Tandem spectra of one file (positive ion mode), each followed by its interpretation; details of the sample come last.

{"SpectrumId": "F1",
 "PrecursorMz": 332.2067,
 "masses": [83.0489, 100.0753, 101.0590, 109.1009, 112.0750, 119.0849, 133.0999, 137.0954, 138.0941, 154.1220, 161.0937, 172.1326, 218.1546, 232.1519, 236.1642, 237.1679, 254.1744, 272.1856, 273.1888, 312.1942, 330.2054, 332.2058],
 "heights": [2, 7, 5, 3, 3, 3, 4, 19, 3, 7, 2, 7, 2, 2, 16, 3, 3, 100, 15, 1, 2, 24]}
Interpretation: Likely formula C16H29NO6 ([M+H]+, ion C16H30NO6+). RT 183 s.

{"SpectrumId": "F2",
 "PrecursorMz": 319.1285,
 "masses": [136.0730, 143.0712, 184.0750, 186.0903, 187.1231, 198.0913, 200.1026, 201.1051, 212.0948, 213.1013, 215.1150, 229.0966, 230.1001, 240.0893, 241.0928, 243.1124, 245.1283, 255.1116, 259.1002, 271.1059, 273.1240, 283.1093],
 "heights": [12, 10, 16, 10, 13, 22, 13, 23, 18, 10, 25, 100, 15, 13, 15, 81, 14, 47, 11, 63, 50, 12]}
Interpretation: Likely formula C16H18N2O5 ([M+H]+, ion C16H19N2O5+). RT 188 s.
Fragment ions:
  143.0712 = C10H9N+•
  184.0750 = C12H10NO+
  186.0903 = C12H12NO+
  198.0913 = C13H12NO+
  213.1013 = C13H13N2O+
  229.0966 = C13H13N2O2+ (C3H6O3 lost)
  241.0928 = C11H15NO5+•
  243.1124 = C14H15N2O2+ (C2H4O3 lost)
  245.1283 = C14H17N2O2+ (C2H2O3 lost)
  255.1116 = C15H15N2O2+ (CH2O2 + H2O lost)
  271.1059 = C15H15N2O3+ (CH4O2 lost)

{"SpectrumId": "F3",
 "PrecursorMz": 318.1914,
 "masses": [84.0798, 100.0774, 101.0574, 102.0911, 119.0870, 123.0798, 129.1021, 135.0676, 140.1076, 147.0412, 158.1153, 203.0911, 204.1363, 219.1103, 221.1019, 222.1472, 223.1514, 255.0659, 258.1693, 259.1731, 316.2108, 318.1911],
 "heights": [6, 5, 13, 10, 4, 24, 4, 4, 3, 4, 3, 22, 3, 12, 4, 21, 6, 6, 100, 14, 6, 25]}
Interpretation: Best ion formula, uncertain: C15H28NO6+. RT 159 s.
Fragment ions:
  84.0798 = C5H10N+
  102.0911 = C5H12NO+
  123.0798 = C8H11O+
  203.0911 = C9H15O5+
  222.1472 = C13H20NO2+ (C2H8O4 lost)
  258.1693 = C13H24NO4+ (C2H4O2 lost)
  318.1911 = C15H28NO6+ precursor

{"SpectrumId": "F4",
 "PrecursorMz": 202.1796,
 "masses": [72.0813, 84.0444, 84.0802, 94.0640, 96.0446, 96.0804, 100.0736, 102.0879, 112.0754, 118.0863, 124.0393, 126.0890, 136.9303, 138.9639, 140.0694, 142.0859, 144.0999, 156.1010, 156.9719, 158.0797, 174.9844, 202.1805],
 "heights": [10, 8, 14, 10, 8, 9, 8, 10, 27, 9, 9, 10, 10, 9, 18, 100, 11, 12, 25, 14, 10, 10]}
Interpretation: Ion formula C11H24NO2+; adduct and structure open. Some main peaks are unassigned, so the spectrum may be mixed. RT 17 s.

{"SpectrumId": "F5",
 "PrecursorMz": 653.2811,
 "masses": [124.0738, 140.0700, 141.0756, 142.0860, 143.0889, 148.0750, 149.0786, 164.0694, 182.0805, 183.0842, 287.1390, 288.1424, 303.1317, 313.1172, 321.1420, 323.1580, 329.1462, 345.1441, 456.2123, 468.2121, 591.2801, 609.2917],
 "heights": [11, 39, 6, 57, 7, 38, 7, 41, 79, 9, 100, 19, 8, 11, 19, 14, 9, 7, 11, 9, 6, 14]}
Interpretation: Best ion formula, uncertain: C33H41N4O10+. RT 188 s.
Fragment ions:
  124.0738 = C5H8N4+•
  140.0700 = C7H10NO2+
  142.0860 = C7H12NO2+
  148.0750 = C9H10NO+
  164.0694 = C9H10NO2+
  182.0805 = C9H12NO3+
  287.1390 = C19H17N3+•
  303.1317 = C16H19N2O4+
  313.1172 = C17H17N2O4+
  321.1420 = C16H21N2O5+
  323.1580 = C16H23N2O5+
  329.1462 = C18H21N2O4+
  591.2801 = C32H39N4O7+ (CH2O3 lost)

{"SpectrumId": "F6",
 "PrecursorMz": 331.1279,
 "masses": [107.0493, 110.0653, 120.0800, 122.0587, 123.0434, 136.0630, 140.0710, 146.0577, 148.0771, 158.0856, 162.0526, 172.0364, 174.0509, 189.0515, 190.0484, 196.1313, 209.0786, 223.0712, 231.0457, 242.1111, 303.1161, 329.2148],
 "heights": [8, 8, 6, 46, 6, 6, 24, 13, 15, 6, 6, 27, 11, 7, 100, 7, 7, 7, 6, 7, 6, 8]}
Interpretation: Best ion formula, uncertain: C17H19N2O5+. RT 158 s.
Fragment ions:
  107.0493 = C7H7O+
  120.0800 = C8H10N+
  122.0587 = C7H8NO+
  123.0434 = C7H7O2+
  172.0364 = C7H8O5+•
  190.0484 = C10H8NO3+
  209.0786 = C11H13O4+
  223.0712 = C10H11N2O4+

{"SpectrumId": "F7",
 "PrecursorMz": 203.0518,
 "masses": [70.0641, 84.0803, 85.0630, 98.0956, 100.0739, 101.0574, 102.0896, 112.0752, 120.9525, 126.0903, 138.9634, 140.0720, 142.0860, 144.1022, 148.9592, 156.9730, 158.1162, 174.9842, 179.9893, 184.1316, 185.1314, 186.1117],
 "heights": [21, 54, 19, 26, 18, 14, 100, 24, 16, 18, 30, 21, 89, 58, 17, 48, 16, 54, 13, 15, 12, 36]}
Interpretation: No formula scored well. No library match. RT 14 s.

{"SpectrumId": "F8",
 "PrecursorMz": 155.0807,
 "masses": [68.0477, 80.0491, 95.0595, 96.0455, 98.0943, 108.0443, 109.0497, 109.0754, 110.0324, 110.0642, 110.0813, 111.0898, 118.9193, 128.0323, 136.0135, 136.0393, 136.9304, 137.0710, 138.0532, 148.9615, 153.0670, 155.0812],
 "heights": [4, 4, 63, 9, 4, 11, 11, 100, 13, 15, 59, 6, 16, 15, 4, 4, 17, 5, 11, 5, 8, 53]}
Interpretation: Likely formula C7H10N2O2 ([M+H]+, ion C7H11N2O2+). A better scan would help confirm this. RT 16 s.
Chance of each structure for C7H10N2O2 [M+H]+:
  3-(3-methylimidazol-4-yl)propanoic acid, Cn1cncc1CCC(=O)O 14%
  not listed 86%
Fragment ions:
  80.0491 = C5H6N+ (C2H5NO2 lost)
  95.0595 = C5H7N2+ (C2H4O2 lost)
  108.0443 = C6H6NO+ (CH5NO lost)
  109.0754 = C6H9N2+ (CH2O2 lost)
  137.0710 = C7H9N2O+ (H2O lost)
  138.0532 = C7H8NO2+ (NH3 lost)
  155.0812 = C7H11N2O2+ precursor

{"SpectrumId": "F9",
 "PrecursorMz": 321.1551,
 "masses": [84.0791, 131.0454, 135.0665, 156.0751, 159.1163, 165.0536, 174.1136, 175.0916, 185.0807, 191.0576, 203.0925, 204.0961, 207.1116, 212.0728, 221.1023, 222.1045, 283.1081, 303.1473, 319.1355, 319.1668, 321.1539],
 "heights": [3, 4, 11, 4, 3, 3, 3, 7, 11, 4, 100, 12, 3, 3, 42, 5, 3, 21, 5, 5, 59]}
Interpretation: Best ion formula, uncertain: C15H21N4O4+. Another ion of the same compound would help confirm this. RT 157 s.
Fragment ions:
  135.0665 = C6H7N4+
  221.1023 = C10H13N4O2+
  321.1539 = C15H21N4O4+ precursor

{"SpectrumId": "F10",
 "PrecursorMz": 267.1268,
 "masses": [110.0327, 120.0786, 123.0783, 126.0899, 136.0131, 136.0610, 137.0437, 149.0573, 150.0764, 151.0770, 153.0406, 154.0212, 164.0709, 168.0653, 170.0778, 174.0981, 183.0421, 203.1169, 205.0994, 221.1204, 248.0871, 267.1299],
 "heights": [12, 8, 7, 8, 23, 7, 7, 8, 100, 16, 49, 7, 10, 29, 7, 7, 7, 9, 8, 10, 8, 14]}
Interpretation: Best ion formula, uncertain: C11H16N5O3+. What was isolated is the M+1 isotope of that ion. RT 35 s.

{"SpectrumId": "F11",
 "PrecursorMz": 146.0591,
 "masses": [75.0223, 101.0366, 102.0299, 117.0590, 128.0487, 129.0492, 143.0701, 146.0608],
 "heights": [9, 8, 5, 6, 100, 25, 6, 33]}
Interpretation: Ion formula C9H8NO+; adduct and structure open. A better scan would help confirm this. RT 82 s.
Fragment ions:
  128.0487 = C9H6N+ (H2O lost)
  146.0608 = C9H8NO+ precursor

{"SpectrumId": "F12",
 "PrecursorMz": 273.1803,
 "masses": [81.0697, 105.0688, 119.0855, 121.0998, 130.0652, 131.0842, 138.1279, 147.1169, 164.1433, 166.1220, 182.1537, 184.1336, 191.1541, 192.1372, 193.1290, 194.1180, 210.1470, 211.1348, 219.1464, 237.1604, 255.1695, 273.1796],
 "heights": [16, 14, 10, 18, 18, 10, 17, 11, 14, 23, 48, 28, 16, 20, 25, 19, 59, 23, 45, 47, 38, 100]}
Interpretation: Best ion formula, uncertain: C13H25N2O4+. RT 168 s.
Fragment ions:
  81.0697 = C6H9+
  105.0688 = C8H9+
  119.0855 = C9H11+
  121.0998 = C9H13+
  130.0652 = C9H8N+
  131.0842 = C10H11+
  147.1169 = C11H15+
  164.1433 = C11H18N+
  166.1220 = C10H16NO+
  182.1537 = C11H20NO+ (C2H5NO3 lost)
  191.1541 = C12H19N2+ (CH6O4 lost)
  192.1372 = C12H18NO+ (CH7NO3 lost)
  210.1470 = C12H20NO2+ (CH5NO2 lost)
  219.1464 = C13H19N2O+ (3 H2O lost)
  255.1695 = C13H23N2O3+ (H2O lost)
  273.1796 = C13H25N2O4+ precursor

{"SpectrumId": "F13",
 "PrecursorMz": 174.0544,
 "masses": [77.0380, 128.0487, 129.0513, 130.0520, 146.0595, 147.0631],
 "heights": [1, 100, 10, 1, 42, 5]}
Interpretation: Tentatively 2-quinolinecarboxylic acid, O=C(O)c1ccc2ccccc2n1 (C10H7NO2, [M+H]+). RT 79 s.
Chance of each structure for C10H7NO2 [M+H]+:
  2-quinolinecarboxylic acid, O=C(O)c1ccc2ccccc2n1 64%
  not listed 36%
Fragment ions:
  128.0487 = C9H6N+ (CH2O2 lost)
  146.0595 = C9H8NO+ (CO lost)

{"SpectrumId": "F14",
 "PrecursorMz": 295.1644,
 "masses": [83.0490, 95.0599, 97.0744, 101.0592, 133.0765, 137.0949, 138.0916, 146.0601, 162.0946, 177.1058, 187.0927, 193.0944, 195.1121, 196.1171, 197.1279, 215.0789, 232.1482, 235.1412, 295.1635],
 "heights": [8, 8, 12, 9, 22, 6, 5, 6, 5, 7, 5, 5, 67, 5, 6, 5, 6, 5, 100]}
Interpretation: Fragments with one fitting formula: 95.0599 C5H7N2+, 83.0490 C5H7O+. No formula scored well. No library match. RT 147 s.

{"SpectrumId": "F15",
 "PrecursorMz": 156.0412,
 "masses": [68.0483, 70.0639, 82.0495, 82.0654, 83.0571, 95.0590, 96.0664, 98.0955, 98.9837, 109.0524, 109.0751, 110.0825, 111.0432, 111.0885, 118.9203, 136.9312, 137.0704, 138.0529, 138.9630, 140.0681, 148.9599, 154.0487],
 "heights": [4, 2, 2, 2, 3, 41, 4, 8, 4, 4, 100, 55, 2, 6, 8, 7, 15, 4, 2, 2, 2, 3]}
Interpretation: No formula scored well. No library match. RT 15 s.

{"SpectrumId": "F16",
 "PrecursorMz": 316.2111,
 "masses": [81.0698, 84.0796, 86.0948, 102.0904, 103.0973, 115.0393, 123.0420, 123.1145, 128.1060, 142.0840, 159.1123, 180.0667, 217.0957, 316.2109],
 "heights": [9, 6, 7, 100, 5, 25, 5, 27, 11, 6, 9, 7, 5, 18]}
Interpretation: Best ion formula, uncertain: C16H30NO5+. The call may need more than this one scan. RT 150 s.
Fragment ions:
  81.0698 = C6H9+
  84.0796 = C5H10N+
  102.0904 = C5H12NO+
  128.1060 = C7H14NO+
  316.2109 = C16H30NO5+ precursor

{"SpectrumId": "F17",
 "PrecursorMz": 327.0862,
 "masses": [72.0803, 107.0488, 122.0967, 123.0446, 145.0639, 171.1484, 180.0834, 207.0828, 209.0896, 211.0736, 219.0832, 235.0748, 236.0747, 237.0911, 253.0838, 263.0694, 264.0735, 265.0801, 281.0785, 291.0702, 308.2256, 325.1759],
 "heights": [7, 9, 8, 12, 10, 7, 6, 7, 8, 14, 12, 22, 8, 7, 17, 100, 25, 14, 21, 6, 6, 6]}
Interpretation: Best ion formula, uncertain: C18H15O6+. A better scan would help confirm this. RT 176 s.
Fragment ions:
  107.0488 = C7H7O+
  145.0639 = C10H9O+
  211.0736 = C14H11O2+
  235.0748 = C16H11O2+ (C2H4O4 lost)
  253.0838 = C16H13O3+ (C2H2O3 lost)
  263.0694 = C17H11O3+ (CH2O2 + H2O lost)
  281.0785 = C17H13O4+ (CH2O2 lost)

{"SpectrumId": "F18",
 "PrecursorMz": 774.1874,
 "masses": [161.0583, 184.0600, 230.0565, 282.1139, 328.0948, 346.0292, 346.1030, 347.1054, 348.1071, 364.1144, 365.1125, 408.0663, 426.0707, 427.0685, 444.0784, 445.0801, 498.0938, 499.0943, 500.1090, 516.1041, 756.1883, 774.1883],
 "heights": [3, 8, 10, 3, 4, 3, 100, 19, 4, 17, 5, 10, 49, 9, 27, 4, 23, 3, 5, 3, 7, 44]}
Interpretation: Tentatively CC(OP(=O)(O)OCC(O)C(O)C(O)Cn1c2cc(=O)ccc-2cc2c(O)nc(O)nc21)C(=O)NC(CCC(=O)NC(CCC(=O)O)C(=O)O)C(=O)O (C29H36N5O18P, [M+H]+). RT 163 s.
Chance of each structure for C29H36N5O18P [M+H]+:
  CC(OP(=O)(O)OCC(O)C(O)C(O)Cn1c2cc(=O)ccc-2cc2c(O)nc(O)nc21)C(=O)NC(CCC(=O)NC(CCC(=O)O)C(=O)O)C(=O)O 55%
  not listed 45%

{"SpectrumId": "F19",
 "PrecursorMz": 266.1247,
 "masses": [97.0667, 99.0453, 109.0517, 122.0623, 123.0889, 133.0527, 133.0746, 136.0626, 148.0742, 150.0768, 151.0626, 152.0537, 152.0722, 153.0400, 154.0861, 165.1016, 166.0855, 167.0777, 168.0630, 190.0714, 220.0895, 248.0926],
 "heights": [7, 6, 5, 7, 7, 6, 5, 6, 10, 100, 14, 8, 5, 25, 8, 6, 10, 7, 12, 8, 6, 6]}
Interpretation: Likely formula C11H15N5O3 ([M+H]+, ion C11H16N5O3+). RT 36 s.
Fragment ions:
  133.0746 = C8H9N2+
  148.0742 = C9H10NO+
  150.0768 = C6H8N5+
  151.0626 = C8H9NO2+•
  153.0400 = C5H5N4O2+
  154.0861 = C8H12NO2+
  165.1016 = C9H13N2O+
  166.0855 = C9H12NO2+
  168.0630 = C6H8N4O2+•
  190.0714 = C8H8N5O+ (C3H8O2 lost)

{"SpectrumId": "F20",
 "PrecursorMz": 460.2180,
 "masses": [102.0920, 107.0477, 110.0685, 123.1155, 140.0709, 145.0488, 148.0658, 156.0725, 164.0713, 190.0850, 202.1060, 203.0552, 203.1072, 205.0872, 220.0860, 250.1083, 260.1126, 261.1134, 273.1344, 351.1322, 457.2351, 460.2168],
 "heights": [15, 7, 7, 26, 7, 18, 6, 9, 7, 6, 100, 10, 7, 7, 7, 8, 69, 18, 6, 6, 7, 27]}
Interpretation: Best ion formula, uncertain: C21H34NO10+. RT 165 s.
Chance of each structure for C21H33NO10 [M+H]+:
  CC1(C)CC(OC(=O)CCC(=O)O)CC(C)(C)N1CCOC(=O)CCC(=O)OCC(=O)O (in silico) 11%
  not listed 89%
Fragment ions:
  107.0477 = C7H7O+
  123.1155 = C9H15+
  145.0488 = C6H9O4+
  190.0850 = C11H12NO2+
  202.1060 = C9H16NO4+
  203.0552 = C11H9NO3+•
  260.1126 = C11H18NO6+
  460.2168 = C21H34NO10+ precursor

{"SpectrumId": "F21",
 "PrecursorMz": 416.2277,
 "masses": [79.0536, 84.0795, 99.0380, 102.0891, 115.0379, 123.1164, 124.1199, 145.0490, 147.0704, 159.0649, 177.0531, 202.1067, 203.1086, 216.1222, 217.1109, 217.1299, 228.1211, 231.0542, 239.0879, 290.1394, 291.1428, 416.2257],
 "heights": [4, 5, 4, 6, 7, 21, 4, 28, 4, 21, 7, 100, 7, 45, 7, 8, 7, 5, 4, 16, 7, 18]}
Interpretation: Likely formula C20H33NO8 ([M+H]+, ion C20H34NO8+). A better scan would help confirm this. RT 182 s.
Fragment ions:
  79.0536 = C6H7+
  84.0795 = C5H10N+
  115.0379 = C5H7O3+
  123.1164 = C9H15+
  145.0490 = C6H9O4+
  159.0649 = C7H11O4+
  177.0531 = C10H9O3+
  202.1067 = C9H16NO4+
  216.1222 = C10H18NO4+
  228.1211 = C11H18NO4+
  416.2257 = C20H34NO8+ precursor

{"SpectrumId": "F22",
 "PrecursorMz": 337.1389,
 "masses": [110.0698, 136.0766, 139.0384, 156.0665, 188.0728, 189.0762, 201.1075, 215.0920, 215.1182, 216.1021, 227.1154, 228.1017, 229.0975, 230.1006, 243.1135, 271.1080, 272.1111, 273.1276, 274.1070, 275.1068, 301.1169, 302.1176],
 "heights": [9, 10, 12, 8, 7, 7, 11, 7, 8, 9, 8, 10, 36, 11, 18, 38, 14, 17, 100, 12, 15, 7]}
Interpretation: Losses from the precursor: 2 H2O to 301.1169. Fragments with one fitting formula: 139.0384 C7H7O3+, 110.0698 C5H8N3+. No formula scored well. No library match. RT 176 s.

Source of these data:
Sample origin: Ceratotherium simum simum
MS platform: maXis
Preparation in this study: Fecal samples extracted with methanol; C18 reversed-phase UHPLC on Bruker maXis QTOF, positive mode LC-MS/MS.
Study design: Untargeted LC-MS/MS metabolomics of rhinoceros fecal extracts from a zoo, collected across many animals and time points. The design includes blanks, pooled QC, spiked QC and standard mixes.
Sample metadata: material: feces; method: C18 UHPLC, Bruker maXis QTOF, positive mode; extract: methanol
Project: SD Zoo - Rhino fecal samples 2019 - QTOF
Keywords: rhino, transition, fecal metabolome
